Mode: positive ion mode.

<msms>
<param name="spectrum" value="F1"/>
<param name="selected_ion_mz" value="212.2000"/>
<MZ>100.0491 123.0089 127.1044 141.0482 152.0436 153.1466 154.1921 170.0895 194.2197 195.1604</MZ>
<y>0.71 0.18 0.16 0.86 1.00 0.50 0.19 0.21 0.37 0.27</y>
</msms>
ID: Tentative composition C13H26NO+. Much of the strong signal is not assigned to this ion. Retention time: 26.6 min.

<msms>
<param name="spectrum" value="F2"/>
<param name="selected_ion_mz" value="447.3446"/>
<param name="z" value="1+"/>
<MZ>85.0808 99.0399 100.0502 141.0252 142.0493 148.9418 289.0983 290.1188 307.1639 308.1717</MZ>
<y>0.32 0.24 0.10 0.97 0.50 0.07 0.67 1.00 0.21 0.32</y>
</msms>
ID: Tentative composition C28H47O4+. This scan alone may not settle the call. Much of the strong signal is not assigned to this ion. Retention time: 29.2 min.

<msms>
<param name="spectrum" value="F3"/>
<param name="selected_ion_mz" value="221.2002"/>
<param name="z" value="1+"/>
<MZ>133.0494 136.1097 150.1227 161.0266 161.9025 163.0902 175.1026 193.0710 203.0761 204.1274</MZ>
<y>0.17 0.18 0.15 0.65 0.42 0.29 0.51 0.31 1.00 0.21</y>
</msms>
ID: No annotation. Retention time: 25.9 min.

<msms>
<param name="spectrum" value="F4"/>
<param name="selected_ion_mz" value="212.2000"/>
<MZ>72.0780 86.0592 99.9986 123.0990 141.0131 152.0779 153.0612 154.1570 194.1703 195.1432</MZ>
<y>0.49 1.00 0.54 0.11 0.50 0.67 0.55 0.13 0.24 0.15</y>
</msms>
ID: Tentative composition C13H26NO+. Much of the strong signal is not assigned to this ion. Retention time: 28.3 min.

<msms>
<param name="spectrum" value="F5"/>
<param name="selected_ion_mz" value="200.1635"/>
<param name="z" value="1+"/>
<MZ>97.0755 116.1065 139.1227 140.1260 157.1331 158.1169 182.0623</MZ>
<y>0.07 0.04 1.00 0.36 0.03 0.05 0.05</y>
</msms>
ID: Tentative composition C11H22NO2+. The call may need more than this one scan. Retention time: 28.7 min.

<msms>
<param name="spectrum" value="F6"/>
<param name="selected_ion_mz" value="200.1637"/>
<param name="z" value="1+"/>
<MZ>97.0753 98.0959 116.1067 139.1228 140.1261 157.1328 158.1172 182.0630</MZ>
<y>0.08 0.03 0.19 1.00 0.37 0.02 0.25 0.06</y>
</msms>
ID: Tentative composition C11H22NO2+. The call may need more than this one scan. Retention time: 27.5 min.

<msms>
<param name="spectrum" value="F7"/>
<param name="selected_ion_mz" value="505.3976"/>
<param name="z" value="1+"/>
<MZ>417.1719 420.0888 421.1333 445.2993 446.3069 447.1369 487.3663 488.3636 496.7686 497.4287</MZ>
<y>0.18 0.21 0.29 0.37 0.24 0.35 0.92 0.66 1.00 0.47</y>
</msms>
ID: Tentative composition C30H53N2O4+. This scan alone may not settle the call. Retention time: 28.9 min.

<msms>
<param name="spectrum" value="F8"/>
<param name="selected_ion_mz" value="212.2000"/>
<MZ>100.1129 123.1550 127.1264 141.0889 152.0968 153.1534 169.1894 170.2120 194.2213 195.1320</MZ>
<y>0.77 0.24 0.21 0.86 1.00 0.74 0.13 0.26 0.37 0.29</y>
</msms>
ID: Tentative composition C13H26NO+. This scan alone may not settle the call. Much of the strong signal is not assigned to this ion. Retention time: 26.9 min.

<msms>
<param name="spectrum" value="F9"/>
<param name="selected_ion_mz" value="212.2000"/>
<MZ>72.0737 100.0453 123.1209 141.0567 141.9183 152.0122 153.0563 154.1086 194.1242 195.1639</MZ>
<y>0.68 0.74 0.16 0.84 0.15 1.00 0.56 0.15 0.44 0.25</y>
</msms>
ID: Tentative composition C13H26NO+. Much of the strong signal is not assigned to this ion. Retention time: 27.8 min.

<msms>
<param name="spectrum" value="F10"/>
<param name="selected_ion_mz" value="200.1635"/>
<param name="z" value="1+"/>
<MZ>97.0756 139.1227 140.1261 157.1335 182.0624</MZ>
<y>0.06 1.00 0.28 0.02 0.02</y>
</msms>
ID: Tentative composition C11H22NO2+. This scan alone may not settle the call. Retention time: 29.1 min.

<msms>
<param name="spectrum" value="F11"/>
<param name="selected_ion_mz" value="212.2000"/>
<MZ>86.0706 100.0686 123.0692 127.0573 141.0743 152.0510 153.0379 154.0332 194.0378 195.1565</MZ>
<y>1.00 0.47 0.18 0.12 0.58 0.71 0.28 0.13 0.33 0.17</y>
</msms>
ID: Tentative composition C13H26NO+. Much of the strong signal is not assigned to this ion. Retention time: 27.6 min.

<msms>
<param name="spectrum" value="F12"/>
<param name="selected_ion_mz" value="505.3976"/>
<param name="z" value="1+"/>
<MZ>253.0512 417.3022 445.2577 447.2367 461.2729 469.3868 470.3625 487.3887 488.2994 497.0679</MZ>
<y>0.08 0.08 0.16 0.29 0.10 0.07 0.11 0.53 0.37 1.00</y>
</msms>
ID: Precursor loses H2O to 487.3887, H2O + NH3 to 470.3625. Retention time: 27.9 min.

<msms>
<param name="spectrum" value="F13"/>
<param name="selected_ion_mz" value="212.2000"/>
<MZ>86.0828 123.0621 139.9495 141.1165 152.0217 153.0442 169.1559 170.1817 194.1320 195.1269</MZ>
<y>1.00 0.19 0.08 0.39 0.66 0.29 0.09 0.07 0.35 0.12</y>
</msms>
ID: Tentative composition C13H26NO+. Much of the strong signal is not assigned to this ion. Retention time: 27.5 min.

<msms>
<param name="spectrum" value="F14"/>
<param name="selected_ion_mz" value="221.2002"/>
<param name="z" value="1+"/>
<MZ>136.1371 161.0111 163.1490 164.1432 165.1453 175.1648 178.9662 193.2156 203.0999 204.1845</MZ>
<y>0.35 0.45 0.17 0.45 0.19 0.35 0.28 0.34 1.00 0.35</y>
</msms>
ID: By mass alone: 164.1432 C11H18N+, 163.1490 C12H19+. Retention time: 28.9 min.

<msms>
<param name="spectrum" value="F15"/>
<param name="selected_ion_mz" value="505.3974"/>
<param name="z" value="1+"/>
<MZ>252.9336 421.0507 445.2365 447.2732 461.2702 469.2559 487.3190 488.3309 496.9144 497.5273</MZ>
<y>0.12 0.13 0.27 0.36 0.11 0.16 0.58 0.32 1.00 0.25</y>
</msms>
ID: Tentative composition C30H53N2O4+. This scan alone may not settle the call. Much of the strong signal is not assigned to this ion. Retention time: 28.7 min.

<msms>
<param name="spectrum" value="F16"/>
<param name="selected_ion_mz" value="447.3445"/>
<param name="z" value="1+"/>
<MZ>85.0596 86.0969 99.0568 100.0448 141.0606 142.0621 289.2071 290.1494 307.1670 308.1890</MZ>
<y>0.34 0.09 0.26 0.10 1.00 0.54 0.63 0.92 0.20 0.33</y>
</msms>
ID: Tentative composition C28H47O4+. This scan alone may not settle the call. Much of the strong signal is not assigned to this ion. Retention time: 26.8 min.

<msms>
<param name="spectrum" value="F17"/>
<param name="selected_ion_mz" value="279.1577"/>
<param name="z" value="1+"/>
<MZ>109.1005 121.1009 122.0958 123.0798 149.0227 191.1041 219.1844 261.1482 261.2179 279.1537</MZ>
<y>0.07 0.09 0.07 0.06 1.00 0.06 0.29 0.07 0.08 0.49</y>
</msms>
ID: C16H23O4+; most likely C16H22O4 as [M+H]+. No structure assigned. Class: Benzene and substituted derivatives. Retention time: 26.9 min.
Structure candidates for C16H22O4 [M+H]+, most likely first: 0.11 Dibutyl phthalate, CCCCOC(=O)c1ccccc1C(=O)OCCCC; 0.89 other
Annotated peaks: m/z 109.1005 C8H13+ (loss of C8H10O4); m/z 121.1009 C9H13+ (loss of C7H10O4); m/z 123.0798 C8H11O+ (loss of C8H12O3); m/z 149.0227 C8H5O3+ (loss of C8H18O); m/z 261.1482 C16H21O3+ (loss of H2O)

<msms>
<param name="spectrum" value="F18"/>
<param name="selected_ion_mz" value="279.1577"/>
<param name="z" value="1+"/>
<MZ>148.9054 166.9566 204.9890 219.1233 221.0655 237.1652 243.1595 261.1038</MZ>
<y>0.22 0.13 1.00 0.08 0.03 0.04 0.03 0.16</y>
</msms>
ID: Composition C16H23O4+; not identified further. This scan alone may not settle the call. Much of the strong signal is not assigned to this ion. Retention time: 26.6 min.

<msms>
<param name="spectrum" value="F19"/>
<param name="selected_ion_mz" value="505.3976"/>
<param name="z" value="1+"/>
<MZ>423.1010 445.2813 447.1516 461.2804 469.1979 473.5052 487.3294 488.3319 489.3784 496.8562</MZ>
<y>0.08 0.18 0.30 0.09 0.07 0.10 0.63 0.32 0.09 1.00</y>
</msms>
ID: Tentative composition C30H53N2O4+. This scan alone may not settle the call. Much of the strong signal is not assigned to this ion. Retention time: 28.1 min.

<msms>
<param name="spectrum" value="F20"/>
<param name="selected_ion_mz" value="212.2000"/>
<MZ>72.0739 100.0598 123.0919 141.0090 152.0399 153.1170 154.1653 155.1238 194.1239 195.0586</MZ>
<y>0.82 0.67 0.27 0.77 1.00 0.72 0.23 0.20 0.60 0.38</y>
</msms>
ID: Tentative composition C13H26NO+. This scan alone may not settle the call. Much of the strong signal is not assigned to this ion. Retention time: 26.1 min.

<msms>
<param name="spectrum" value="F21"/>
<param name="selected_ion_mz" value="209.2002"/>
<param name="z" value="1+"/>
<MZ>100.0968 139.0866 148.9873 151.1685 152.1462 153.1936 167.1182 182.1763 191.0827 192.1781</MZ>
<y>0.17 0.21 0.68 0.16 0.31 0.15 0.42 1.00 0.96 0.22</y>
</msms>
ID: Tentative composition C13H25N2+. Much of the strong signal is not assigned to this ion. Retention time: 26.7 min.

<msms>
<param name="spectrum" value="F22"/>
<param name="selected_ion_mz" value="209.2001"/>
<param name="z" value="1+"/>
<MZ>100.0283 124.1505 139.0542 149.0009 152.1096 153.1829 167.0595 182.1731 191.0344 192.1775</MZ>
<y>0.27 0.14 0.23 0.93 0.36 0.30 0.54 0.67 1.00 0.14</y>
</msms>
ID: Tentative composition C13H25N2+. This scan alone may not settle the call. Much of the strong signal is not assigned to this ion. Retention time: 27.2 min.

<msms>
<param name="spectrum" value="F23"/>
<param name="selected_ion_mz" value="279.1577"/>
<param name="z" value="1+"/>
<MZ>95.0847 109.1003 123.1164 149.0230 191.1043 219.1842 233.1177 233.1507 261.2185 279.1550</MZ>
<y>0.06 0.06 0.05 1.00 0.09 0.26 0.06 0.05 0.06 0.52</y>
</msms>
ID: C16H23O4+; most likely C16H22O4 as [M+H]+. No structure assigned. Class: Benzene and substituted derivatives. Retention time: 26.6 min.
Structure candidates for C16H22O4 [M+H]+, most likely first: 0.11 Dibutyl phthalate, CCCCOC(=O)c1ccccc1C(=O)OCCCC; 0.03 Octyl hydrogen phthalate, CCCCCCCCOC(=O)c1ccccc1C(=O)O; 0.03 Diisobutyl phthalate, CC(C)COC(=O)c1ccccc1C(=O)OCC(C)C; 0.83 other
Annotated peaks: m/z 95.0847 C7H11+ (loss of C9H12O4); m/z 109.1003 C8H13+ (loss of C8H10O4); m/z 123.1164 C9H15+ (loss of C7H8O4); m/z 149.0230 C8H5O3+ (loss of C8H18O); m/z 233.1177 C14H17O3+ (loss of C2H6O)

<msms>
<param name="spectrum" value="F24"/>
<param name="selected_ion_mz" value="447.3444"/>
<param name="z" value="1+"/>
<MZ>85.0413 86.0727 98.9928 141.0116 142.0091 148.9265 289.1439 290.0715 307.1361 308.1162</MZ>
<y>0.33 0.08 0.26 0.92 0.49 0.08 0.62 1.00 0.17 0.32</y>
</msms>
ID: Tentative composition C28H47O4+. This scan alone may not settle the call. Much of the strong signal is not assigned to this ion. Retention time: 27.0 min.

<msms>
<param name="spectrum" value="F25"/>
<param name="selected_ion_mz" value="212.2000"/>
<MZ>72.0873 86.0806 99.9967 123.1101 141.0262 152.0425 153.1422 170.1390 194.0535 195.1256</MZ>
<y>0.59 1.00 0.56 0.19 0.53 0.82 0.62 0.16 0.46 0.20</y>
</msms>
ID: Tentative composition C13H26NO+. Much of the strong signal is not assigned to this ion. Retention time: 28.1 min.

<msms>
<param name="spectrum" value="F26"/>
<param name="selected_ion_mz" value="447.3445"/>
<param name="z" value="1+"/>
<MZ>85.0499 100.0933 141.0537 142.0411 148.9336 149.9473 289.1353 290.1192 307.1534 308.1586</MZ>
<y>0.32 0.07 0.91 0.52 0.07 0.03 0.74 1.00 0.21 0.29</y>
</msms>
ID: Tentative composition C28H47O4+. This scan alone may not settle the call. Much of the strong signal is not assigned to this ion. Retention time: 29.0 min.

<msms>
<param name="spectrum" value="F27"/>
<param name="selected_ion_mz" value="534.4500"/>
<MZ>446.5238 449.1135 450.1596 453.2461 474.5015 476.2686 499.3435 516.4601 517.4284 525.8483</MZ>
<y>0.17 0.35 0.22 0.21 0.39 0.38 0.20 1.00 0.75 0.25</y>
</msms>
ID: Tentative composition C33H60NO4+. Much of the strong signal is not assigned to this ion. Retention time: 28.9 min.

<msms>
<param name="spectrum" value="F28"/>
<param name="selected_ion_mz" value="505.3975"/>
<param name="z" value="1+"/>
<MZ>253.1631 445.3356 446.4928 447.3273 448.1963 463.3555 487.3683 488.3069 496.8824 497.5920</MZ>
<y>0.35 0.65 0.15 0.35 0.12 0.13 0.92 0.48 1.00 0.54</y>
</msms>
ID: Tentative composition C30H53N2O4+. This scan alone may not settle the call. Retention time: 27.7 min.

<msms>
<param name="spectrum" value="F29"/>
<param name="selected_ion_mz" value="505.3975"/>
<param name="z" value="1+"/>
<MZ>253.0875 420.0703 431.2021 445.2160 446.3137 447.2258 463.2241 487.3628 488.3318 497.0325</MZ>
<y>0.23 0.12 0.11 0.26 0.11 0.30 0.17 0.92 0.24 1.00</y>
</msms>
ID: Tentative composition C30H53N2O4+. This scan alone may not settle the call. Retention time: 27.4 min.

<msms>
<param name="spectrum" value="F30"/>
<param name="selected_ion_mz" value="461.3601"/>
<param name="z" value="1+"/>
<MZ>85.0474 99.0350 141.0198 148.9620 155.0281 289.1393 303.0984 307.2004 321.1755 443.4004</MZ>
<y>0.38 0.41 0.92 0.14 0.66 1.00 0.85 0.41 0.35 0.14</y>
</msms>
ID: Tentative composition C29H49O4+. This scan alone may not settle the call. Much of the strong signal is not assigned to this ion. Retention time: 26.2 min.

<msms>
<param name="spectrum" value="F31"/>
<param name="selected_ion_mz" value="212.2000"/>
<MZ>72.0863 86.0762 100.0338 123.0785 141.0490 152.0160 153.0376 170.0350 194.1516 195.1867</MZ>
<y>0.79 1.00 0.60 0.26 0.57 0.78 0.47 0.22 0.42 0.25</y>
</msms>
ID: Tentative composition C13H26NO+. This scan alone may not settle the call. Much of the strong signal is not assigned to this ion. Retention time: 29.0 min.

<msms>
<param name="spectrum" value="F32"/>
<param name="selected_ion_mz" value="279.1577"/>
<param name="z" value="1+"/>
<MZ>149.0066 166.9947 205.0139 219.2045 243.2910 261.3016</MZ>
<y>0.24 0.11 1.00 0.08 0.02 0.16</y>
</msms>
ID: Composition C16H23O4+; not identified further. This scan alone may not settle the call. Much of the strong signal is not assigned to this ion. Retention time: 27.0 min.

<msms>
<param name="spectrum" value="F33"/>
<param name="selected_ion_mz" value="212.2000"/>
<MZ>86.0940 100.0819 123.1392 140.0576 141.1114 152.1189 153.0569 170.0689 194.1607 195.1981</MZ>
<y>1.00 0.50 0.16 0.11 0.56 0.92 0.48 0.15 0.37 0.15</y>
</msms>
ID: Tentative composition C13H26NO+. Much of the strong signal is not assigned to this ion. Retention time: 27.1 min.

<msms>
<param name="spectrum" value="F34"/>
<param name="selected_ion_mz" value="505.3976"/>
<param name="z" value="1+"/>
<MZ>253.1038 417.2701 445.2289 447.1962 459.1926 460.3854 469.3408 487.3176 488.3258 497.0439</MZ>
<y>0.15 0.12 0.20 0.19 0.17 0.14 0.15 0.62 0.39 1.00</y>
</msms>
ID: Tentative composition C30H53N2O4+. This scan alone may not settle the call. Much of the strong signal is not assigned to this ion. Retention time: 28.2 min.

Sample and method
MS platform: LTQ Velos ETD
Study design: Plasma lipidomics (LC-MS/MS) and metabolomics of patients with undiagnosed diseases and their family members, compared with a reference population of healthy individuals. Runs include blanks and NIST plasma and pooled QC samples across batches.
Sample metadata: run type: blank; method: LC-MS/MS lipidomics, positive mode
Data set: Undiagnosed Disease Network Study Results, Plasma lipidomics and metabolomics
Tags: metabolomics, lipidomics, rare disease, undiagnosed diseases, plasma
